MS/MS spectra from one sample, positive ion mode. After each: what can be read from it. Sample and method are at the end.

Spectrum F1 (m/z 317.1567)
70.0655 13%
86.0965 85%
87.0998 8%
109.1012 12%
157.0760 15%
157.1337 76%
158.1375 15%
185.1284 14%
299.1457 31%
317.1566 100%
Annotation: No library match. Tentative formulas, best first: C11H21N6O5+ 0.79. Top candidate: [M+H]+ of C11H20N6O5. Assuming C11H21N6O5+: assigned ions: 299.1457 C11H19N6O4+, 185.1284 C9H17N2O2+, 157.1337 C8H17N2O+, 86.0965 C5H12N+, 70.0655 C4H8N+. Precursor loses H2O to 299.1457. Eluted at 157 s.

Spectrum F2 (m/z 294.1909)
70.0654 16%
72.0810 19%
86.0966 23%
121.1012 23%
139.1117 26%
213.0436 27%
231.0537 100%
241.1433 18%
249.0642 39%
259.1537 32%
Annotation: Tentative composition C13H28NO6+. This spectrum alone may not be enough to confirm it. Eluted at 161 s.
Peaks: 121.1012 = C9H13+ (loss of C4H15NO6); 139.1117 = C9H15O+ (loss of C4H13NO5); 241.1433 = C13H21O4+ (loss of 2 H2O + NH3); 259.1537 = C13H23O5+ (loss of H2O + NH3)

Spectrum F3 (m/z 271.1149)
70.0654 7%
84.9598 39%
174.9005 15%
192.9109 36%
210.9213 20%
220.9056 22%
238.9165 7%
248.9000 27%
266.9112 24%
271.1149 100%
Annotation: Reads as inorganic or metal-containing ion. Eluted at 54 s.

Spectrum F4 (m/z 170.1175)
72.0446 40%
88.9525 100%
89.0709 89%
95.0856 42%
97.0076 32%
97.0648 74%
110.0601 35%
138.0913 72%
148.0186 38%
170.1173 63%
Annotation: Tentative composition C9H16NO2+. Eluted at 131 s.
Peaks: 72.0446 = C3H6NO+ (loss of C6H10O); 95.0856 = C7H11+ (loss of C2H5NO2); 97.0648 = C6H9O+ (loss of C3H7NO); 110.0601 = C6H8NO+ (loss of C3H8O); 138.0913 = C8H12NO+ (loss of CH4O); 170.1173 = C9H16NO2+ (precursor)

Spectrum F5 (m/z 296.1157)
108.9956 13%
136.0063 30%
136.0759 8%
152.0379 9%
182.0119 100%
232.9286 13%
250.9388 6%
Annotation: Ion C11H22NO6S+, likely [M+H]+ of C11H21NO6S; structure open. Eluted at 88 s.
Peaks: 108.9956 = C2H5O3S+ (loss of C9H17NO3); 136.0063 = C3H6NO3S+ (loss of C8H16O3); 136.0759 = C8H10NO+ (loss of C3H12O5S); 152.0379 = C4H10NO3S+ (loss of C7H12O3); 182.0119 = C4H8NO5S+ (loss of C7H14O)
Possible structures for C11H21NO6S [M+H]+ (probability): CCCCCC(=O)CC(NCCS(=O)(=O)O)C(=O)O (in silico) (0.19); something else (0.81)

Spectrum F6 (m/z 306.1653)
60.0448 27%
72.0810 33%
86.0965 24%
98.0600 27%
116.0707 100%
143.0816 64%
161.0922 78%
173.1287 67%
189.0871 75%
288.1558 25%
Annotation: Tentatively Ser-Thr-Val, CC(C)C(NC(=O)C(NC(=O)C(N)CO)C(C)O)C(=O)O or a related isomer (C12H23N3O6, [M+H]+). Eluted at 25 s.
Peaks: 60.0448 = C2H6NO+; 72.0810 = C4H10N+; 86.0965 = C5H12N+; 98.0600 = C5H8NO+; 116.0707 = C5H10NO2+ (loss of C7H14N2O4); 143.0816 = C6H11N2O2+ (loss of C6H13NO4); 161.0922 = C6H13N2O3+ (loss of C6H11NO3); 173.1287 = C8H17N2O2+ (loss of C4H7NO4); 189.0871 = C7H13N2O4+ (loss of C5H11NO2); 288.1558 = C12H22N3O5+ (loss of H2O)
Possible structures for C12H23N3O6 [M+H]+ (probability): Ser-Thr-Val, CC(C)C(NC(=O)C(NC(=O)C(N)CO)C(C)O)C(=O)O (0.36); something else (0.64)

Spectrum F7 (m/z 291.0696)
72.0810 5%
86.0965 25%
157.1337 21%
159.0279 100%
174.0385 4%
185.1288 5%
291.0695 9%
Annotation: Tentatively Inosine, O=c1nc[nH]c2c1ncn2C1OC(CO)C(O)C1O (C10H12N4O5, [M+Na]+). Eluted at 24 s.
Peaks: 72.0810 = C4H10N+; 159.0279 = C5H4N4NaO+ (loss of C5H8O4); 291.0695 = C10H12N4NaO5+ (precursor)
Possible structures for C10H12N4O5 [M+Na]+ (probability): Inosine, O=c1nc[nH]c2c1ncn2C1OC(CO)C(O)C1O (0.64); Allopurinol riboside, OCC1OC(n2ncc3c(O)ncnc32)C(O)C1O (0.06); something else (0.30)

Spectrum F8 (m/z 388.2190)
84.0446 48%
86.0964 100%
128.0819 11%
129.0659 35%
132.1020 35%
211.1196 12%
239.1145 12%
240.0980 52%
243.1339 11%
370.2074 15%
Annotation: Tentatively Gln-Gln-Leu, CC(C)CC(NC(=O)C(CCC(N)=O)NC(=O)C(N)CCC(N)=O)C(=O)O or a related isomer (C16H29N5O6, [M+H]+). Eluted at 42 s.
Peaks: 84.0446 = C4H6NO+; 86.0964 = C5H12N+; 128.0819 = C5H10N3O+; 129.0659 = C5H9N2O2+; 132.1020 = C6H14NO2+; 211.1196 = C9H15N4O2+ (loss of C7H15NO4); 239.1145 = C10H15N4O3+ (loss of C6H15NO3); 240.0980 = C10H14N3O4+ (loss of C6H16N2O2); 243.1339 = C11H19N2O4+ (loss of C5H11N3O2); 370.2074 = C16H28N5O5+ (loss of H2O)
Possible structures for C16H29N5O6 [M+H]+ (probability): Gln-Gln-Leu, CC(C)CC(NC(=O)C(CCC(N)=O)NC(=O)C(N)CCC(N)=O)C(=O)O (0.43); Gln-Gln-Ile, CCC(C)C(NC(=O)C(CCC(N)=O)NC(=O)C(N)CCC(N)=O)C(=O)O (0.10); something else (0.47)

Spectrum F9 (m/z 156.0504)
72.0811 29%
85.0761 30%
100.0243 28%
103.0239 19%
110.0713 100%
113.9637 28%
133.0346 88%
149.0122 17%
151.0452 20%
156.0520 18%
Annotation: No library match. Formula: undetermined. Small ions: 85.0761 C4H9N2+. Eluted at 19 s.

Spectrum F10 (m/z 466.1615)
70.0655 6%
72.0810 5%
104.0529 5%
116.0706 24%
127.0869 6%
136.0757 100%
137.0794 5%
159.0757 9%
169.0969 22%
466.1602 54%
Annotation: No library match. Formula: undetermined. Small ions: 159.0757 C6H11N2O3+, 127.0869 C6H11N2O+, 116.0706 C5H10NO2+, 72.0810 C4H10N+, 70.0655 C4H8N+. Eluted at 92 s.

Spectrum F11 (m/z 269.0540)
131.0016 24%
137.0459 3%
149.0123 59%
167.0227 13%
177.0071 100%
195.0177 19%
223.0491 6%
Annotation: Reads as metal adduct ion. Eluted at 18 s.

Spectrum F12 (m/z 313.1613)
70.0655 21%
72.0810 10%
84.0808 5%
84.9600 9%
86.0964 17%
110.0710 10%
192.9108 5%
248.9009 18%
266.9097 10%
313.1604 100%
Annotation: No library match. Formula: undetermined. Small ions: 110.0710 C5H8N3+, 86.0964 C5H12N+, 84.0808 C5H10N+, 72.0810 C4H10N+, 70.0655 C4H8N+. Often a marker: 110.0710 (histidine immonium), 86.0964 (leucine or isoleucine immonium), 84.0808 (lysine or pipecolate immonium); isomers are possible. Eluted at 159 s.

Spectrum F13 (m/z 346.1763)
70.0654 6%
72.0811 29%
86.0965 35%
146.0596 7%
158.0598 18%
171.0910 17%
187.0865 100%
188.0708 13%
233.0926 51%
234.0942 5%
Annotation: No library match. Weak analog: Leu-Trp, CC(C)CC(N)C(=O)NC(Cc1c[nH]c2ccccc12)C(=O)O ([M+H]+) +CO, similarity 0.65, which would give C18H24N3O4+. Tentative formulas, best first: C18H24N3O4+ 0.73. Top candidate: [M+H]+ of C18H23N3O4. Assuming C18H24N3O4+: assigned ions: 233.0926 C12H13N2O3+, 188.0708 C11H10NO2+, 187.0865 C11H11N2O+, 171.0910 C11H11N2+, 158.0598 C10H8NO+, 146.0596 C9H8NO+, 86.0965 C5H12N+, 72.0811 C4H10N+, 70.0654 C4H8N+. Eluted at 67 s.

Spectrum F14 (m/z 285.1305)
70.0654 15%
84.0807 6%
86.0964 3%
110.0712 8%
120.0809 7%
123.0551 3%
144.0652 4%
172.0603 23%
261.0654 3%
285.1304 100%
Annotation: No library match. Formula: undetermined. Small ions: 120.0809 C8H10N+, 110.0712 C5H8N3+, 86.0964 C5H12N+, 84.0807 C5H10N+, 70.0654 C4H8N+. Often a marker: 120.0809 (phenylalanine immonium), 110.0712 (histidine immonium), 84.0807 (lysine or pipecolate immonium); isomers are possible. Eluted at 143 s.

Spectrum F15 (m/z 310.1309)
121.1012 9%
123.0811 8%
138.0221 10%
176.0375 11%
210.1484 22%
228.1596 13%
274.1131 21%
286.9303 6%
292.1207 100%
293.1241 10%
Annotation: Ion C12H24NO6S+, likely [M+H]+ of C12H23NO6S; structure open. Eluted at 130 s.
Peaks: 121.1012 = C9H13+ (loss of C3H11NO6S); 123.0811 = C8H11O+ (loss of C4H13NO5S); 138.0221 = C3H8NO3S+ (loss of C9H16O3); 176.0375 = C6H10NO3S+ (loss of C6H14O3); 210.1484 = C12H20NO2+ (loss of H4O4S); 228.1596 = C12H22NO3+ (loss of H2O3S); 292.1207 = C12H22NO5S+ (loss of H2O)

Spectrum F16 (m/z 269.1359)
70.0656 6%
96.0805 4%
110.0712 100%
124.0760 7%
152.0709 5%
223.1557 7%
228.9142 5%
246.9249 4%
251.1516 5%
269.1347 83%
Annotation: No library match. Tentative formulas, best first: C10H17N6O3+ 0.16. Small ions: 124.0760 C7H10NO+, 110.0712 C5H8N3+, 70.0656 C4H8N+. Often a marker: 110.0712 (histidine immonium); isomers are possible. Eluted at 123 s.

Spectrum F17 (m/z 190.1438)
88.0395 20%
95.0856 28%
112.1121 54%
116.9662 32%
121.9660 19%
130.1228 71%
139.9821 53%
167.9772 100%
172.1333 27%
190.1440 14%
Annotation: Tentative composition C9H20NO3+. This spectrum alone may not be enough to confirm it. Some main peaks are unassigned, so the spectrum may be mixed. Eluted at 97 s.

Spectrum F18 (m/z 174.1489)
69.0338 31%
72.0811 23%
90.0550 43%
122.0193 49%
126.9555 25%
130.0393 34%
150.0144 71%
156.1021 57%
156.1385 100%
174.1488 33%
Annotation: Ion C9H20NO2+, likely [M+H]+ of C9H19NO2; structure open. Some main peaks are unassigned, so the spectrum may be mixed. Eluted at 75 s.

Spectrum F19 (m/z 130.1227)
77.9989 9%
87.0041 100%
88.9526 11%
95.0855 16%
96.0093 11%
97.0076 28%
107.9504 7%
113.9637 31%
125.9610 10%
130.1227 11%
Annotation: Ion formula C7H16NO+; adduct and structure open. Some main peaks are unassigned, so the spectrum may be mixed. Eluted at 64 s.

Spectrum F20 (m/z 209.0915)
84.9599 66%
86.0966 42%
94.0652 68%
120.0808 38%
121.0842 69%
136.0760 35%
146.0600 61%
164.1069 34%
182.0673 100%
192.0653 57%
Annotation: Likely Kynurenine, Nc1ccccc1C(=O)CC(N)C(=O)O (C10H12N2O3, [M+H]+). Eluted at 30 s.
Peaks: 94.0652 = C6H8N+ (piece *c1ccccc1N); 120.0808 = C8H10N+ (loss of C2H3NO3); 136.0760 = C8H10NO+ (piece *CC(=O)c1ccccc1N); 146.0600 = C9H8NO+ (loss of CH5NO2); 192.0653 = C10H10NO3+ (loss of NH3)
Possible structures for C10H12N2O3 [M+H]+ (probability): Kynurenine, Nc1ccccc1C(=O)CC(N)C(=O)O (0.89); something else (0.11)

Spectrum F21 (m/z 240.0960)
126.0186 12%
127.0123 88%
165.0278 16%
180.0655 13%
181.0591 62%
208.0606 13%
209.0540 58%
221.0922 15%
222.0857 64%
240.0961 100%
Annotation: Tentative composition C13H17ClNO+. What was isolated is the M+2 isotope of that ion. Eluted at 152 s.

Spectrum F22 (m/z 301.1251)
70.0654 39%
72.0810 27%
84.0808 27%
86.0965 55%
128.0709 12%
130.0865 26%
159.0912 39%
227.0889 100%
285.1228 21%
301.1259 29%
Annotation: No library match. Formula: undetermined. Small ions: 159.0912 C10H11N2+, 86.0965 C5H12N+, 84.0808 C5H10N+, 72.0810 C4H10N+, 70.0654 C4H8N+. Often a marker: 159.0912 (tryptophan immonium), 86.0965 (leucine or isoleucine immonium), 84.0808 (lysine or pipecolate immonium); isomers are possible. Eluted at 149 s.

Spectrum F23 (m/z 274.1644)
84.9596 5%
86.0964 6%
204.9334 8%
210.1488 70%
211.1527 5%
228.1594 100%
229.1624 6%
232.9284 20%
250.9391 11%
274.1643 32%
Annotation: Ion C13H24NO5+, likely [M+H]+ of C13H23NO5; structure open. Eluted at 135 s.
Peaks: 86.0964 = C5H12N+ (loss of C8H12O5); 210.1488 = C12H20NO2+ (loss of CH2O2 + H2O); 228.1594 = C12H22NO3+ (loss of CH2O2); 274.1643 = C13H24NO5+ (precursor)

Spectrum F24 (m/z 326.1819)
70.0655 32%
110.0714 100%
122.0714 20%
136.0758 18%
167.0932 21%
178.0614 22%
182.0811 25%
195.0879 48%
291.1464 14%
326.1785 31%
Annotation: Ion C14H24N5O4+, likely [M+H]+ of C14H23N5O4; structure open. Eluted at 31 s.
Peaks: 70.0655 = C4H8N+; 110.0714 = C5H8N3+; 122.0714 = C6H8N3+; 136.0758 = C8H10NO+ (loss of C6H14N4O3); 167.0932 = C7H11N4O+ (loss of C7H13NO3); 178.0614 = C8H8N3O2+ (loss of C6H16N2O2); 182.0811 = C9H12NO3+ (loss of C5H12N4O); 195.0879 = C8H11N4O2+ (loss of C6H13NO2); 291.1464 = C14H19N4O3+ (loss of H2O + NH3); 326.1785 = C14H24N5O4+ (precursor)
Possible structures for C14H23N5O4 [M+H]+ (probability): CC(C)CC(NC(=O)CNC(=O)C(N)Cc1cnc[nH]1)C(=O)O (0.06); CCC(C)C(NC(=O)CNC(=O)C(N)Cc1cnc[nH]1)C(=O)O (0.05); something else (0.89)

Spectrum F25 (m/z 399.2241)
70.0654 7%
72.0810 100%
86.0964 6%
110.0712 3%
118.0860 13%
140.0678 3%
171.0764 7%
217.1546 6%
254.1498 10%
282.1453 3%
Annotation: Tentative composition C18H31N4O6+. This ion alone may not settle the call. Eluted at 146 s.
Peaks: 70.0654 = C4H8N+; 72.0810 = C4H10N+; 86.0964 = C5H12N+; 118.0860 = C5H12NO2+; 171.0764 = C7H11N2O3+; 217.1546 = C10H21N2O3+ (loss of C8H10N2O3); 254.1498 = C12H20N3O3+ (loss of C6H11NO3)

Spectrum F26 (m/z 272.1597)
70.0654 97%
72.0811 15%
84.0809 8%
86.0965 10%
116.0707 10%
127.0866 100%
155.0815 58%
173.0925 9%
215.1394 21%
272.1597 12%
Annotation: Tentatively Gly-Pro-Val, CC(C)C(NC(=O)C1CCCN1C(=O)CN)C(=O)O or a related isomer (C12H21N3O4, [M+H]+). Eluted at 28 s.
Peaks: 70.0654 = C4H8N+; 72.0811 = C4H10N+; 84.0809 = C5H10N+ (loss of C7H12N2O4); 86.0965 = C5H12N+ (loss of C7H10N2O4); 116.0707 = C5H10NO2+ (loss of C7H12N2O2); 127.0866 = C6H11N2O+ (loss of C6H11NO3); 155.0815 = C7H11N2O2+ (loss of C5H11NO2); 173.0925 = C7H13N2O3+ (loss of C5H9NO); 215.1394 = C10H19N2O3+ (loss of C2H3NO); 272.1597 = C12H22N3O4+ (precursor)
Possible structures for C12H21N3O4 [M+H]+ (probability): Gly-Pro-Val, CC(C)C(NC(=O)C1CCCN1C(=O)CN)C(=O)O (0.67); something else (0.33)

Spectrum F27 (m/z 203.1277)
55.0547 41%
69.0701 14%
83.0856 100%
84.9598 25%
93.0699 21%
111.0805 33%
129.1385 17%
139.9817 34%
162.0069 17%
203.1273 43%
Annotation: Tentative composition C10H19O4+. Eluted at 127 s.
Peaks: 55.0547 = C4H7+ (loss of C6H12O4); 69.0701 = C5H9+ (loss of C5H10O4); 83.0856 = C6H11+ (loss of C4H8O4); 93.0699 = C7H9+ (loss of C3H10O4); 111.0805 = C7H11O+ (loss of C3H8O3); 203.1273 = C10H19O4+ (precursor)

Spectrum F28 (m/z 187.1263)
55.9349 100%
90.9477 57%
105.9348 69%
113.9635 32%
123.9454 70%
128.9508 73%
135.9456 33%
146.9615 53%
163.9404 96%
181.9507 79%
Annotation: Tentative composition C9H19N2S+. This spectrum alone may not be enough to confirm it. Some main peaks are unassigned, so the spectrum may be mixed. Eluted at 45 s.

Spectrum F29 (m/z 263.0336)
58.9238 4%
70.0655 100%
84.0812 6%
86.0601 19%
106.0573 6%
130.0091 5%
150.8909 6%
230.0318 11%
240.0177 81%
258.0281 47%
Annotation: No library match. Formula: undetermined. Small ions: 86.0601 C4H8NO+, 84.0812 C5H10N+, 70.0655 C4H8N+. Often a marker: 70.0655 (proline immonium); isomers are possible. Eluted at 77 s.

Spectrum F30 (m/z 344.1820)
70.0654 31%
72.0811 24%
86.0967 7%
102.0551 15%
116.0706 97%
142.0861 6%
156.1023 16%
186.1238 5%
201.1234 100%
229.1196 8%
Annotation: Tentatively Asp-Ile-Pro, CCC(C)C(NC(=O)C(N)CC(=O)O)C(=O)N1CCCC1C(=O)O or a related isomer (C15H25N3O6, [M+H]+). Eluted at 115 s.
Peaks: 70.0654 = C4H8N+; 72.0811 = C4H10N+; 86.0967 = C5H12N+; 102.0551 = C4H8NO2+; 116.0706 = C5H10NO2+; 142.0861 = C7H12NO2+; 156.1023 = C8H14NO2+ (loss of C7H12N2O4); 186.1238 = C8H16N3O2+ (loss of C7H10O4); 201.1234 = C9H17N2O3+ (loss of C6H9NO3); 229.1196 = C10H17N2O4+ (loss of C5H9NO2)
Possible structures for C15H25N3O6 [M+H]+ (probability): Asp-Ile-Pro, CCC(C)C(NC(=O)C(N)CC(=O)O)C(=O)N1CCCC1C(=O)O (0.46); Asp-Leu-Pro, CC(C)CC(NC(=O)C(N)CC(=O)O)C(=O)N1CCCC1C(=O)O (0.05); something else (0.49)

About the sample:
Source: Mus musculus
Acquired on: Q Exactive
Preparation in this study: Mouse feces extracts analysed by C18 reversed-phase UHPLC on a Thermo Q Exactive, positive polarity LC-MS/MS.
Sample metadata: medium: high-fat diet; material: feces
Title: SEED - Fpr1
